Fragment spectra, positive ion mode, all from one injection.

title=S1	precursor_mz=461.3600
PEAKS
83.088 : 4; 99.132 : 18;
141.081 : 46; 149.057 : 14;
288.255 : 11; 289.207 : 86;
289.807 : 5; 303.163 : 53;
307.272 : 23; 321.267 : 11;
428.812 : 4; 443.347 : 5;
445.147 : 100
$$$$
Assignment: Ion formula probably C29H49O4+. A better scan would help confirm this. Some main peaks are unassigned, so the spectrum may be mixed. Eluted at 48.2 min.

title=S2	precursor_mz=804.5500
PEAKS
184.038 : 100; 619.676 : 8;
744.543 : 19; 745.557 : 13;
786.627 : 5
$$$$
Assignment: Ion formula probably C46H79NO8P+. A better scan would help confirm this. Eluted at 48.3 min.

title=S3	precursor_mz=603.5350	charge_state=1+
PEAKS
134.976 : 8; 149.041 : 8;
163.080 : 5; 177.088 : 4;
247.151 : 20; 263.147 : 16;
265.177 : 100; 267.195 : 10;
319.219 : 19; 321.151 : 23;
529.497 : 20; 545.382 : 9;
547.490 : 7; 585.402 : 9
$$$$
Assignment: Ion formula probably C39H71O4+. Eluted at 47.9 min.

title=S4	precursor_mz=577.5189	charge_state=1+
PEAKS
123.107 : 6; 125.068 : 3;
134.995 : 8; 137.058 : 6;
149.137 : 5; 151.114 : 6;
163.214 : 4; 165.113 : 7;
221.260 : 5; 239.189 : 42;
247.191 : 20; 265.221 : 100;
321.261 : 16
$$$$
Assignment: Ion formula probably C37H69O4+. Eluted at 48.0 min.

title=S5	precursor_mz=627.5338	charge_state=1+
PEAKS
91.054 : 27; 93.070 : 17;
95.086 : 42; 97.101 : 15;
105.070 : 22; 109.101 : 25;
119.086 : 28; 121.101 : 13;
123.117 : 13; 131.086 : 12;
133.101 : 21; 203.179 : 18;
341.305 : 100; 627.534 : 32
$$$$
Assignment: Ion formula probably C41H71O4+. Eluted at 48.2 min.
Peak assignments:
  91.054 C7H7+
  93.070 C7H9+
  95.086 C7H11+
  97.101 C7H13+
  105.070 C8H9+
  109.101 C8H13+
  119.086 C9H11+
  121.101 C9H13+
  123.117 C9H15+
  131.086 C10H11+
  133.101 C10H13+
  203.179 C15H23+
  341.305 C21H41O3+
  627.534 C41H71O4+ (precursor)

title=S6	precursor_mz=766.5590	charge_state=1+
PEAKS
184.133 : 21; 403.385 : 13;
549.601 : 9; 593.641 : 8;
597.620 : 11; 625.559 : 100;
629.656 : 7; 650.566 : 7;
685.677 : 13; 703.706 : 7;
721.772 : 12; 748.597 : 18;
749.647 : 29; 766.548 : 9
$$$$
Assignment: Ion formula probably C40H81NO10P+. Estimated probability 0.69. Eluted at 48.0 min.
Peak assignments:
  184.133 C10H18NO2+
  597.620 C39H81O3+ loss of CNO7P

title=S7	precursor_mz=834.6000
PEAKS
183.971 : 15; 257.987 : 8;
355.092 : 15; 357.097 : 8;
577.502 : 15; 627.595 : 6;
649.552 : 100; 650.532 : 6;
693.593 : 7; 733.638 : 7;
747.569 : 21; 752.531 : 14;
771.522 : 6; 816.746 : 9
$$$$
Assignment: Ion formula probably C48H85NO8P+. Estimated probability 0.56. Eluted at 48.3 min.
Peak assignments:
  627.595 C39H79O5+
  649.552 C37H78O6P+ loss of C11H7NO2
  650.532 C46H68NO+ loss of C2H17O7P
  693.593 C43H82O4P+ loss of C5H3NO4
  747.569 C45H80O6P+ loss of C3H5NO2

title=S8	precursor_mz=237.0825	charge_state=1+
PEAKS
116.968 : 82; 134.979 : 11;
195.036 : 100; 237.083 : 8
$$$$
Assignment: Probably not a sample metabolite as such: calcium adduct ion, CaC8H21O3S+. Estimated probability 0.93. Eluted at 48.3 min.

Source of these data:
Source: Mus musculus
MS platform: LTQ Orbitrap Velos
Preparation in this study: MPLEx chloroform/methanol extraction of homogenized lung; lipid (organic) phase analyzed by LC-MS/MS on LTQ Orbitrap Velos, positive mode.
Material: lung
Method: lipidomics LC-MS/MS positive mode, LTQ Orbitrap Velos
Time: 4 days
Title: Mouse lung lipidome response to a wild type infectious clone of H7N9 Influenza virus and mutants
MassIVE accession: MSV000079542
